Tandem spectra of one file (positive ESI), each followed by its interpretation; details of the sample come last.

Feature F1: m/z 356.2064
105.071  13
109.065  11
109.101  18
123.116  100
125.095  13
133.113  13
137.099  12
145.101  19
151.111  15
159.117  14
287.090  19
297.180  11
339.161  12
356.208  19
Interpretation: Tentative composition C18H30NO6+. It comes off at 199 s.

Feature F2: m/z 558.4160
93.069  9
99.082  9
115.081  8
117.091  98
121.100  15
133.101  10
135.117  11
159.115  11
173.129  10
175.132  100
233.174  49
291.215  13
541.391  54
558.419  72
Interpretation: Neutral losses: NH3 to 541.391. Small ions: 173.129 C8H17N2O2+, 117.091 C6H13O2+, 93.069 C7H9+. It comes off at 155 s.

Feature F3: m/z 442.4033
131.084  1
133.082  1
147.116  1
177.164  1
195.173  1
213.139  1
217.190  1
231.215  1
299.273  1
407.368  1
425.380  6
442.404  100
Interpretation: Tentative composition C30H52NO+. It comes off at 203 s.

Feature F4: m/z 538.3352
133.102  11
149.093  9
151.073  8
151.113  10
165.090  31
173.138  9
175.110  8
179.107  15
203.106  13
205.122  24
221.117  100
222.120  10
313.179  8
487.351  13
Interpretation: No confident match or formula. It comes off at 200 s.

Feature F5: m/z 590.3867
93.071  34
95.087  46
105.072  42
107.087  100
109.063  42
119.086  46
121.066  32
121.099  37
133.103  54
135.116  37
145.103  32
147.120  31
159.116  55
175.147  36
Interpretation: Small ions: 119.086 C9H11+. It comes off at 184 s.

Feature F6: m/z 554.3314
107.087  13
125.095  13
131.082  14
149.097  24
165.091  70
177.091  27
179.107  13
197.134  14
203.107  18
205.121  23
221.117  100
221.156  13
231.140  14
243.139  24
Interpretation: Unknown. It comes off at 210 s.

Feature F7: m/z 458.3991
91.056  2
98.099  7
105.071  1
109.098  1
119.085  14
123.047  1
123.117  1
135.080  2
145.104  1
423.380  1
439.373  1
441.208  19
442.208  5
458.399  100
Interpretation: Tentative composition C30H52NO2+. It comes off at 217 s.

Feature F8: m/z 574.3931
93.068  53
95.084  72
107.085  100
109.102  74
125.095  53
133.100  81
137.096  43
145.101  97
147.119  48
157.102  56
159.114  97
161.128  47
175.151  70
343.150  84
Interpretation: Tentative composition C30H56NO9+. This ion alone may not settle the call. It comes off at 170 s.

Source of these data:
Source given for the study: eudicotyledons
Acquired on: Maxis II q-TOF
Preparation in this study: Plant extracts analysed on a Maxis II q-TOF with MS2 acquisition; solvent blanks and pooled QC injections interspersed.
Title: Various plant parts
Tags: Euphorbia, LC-MS
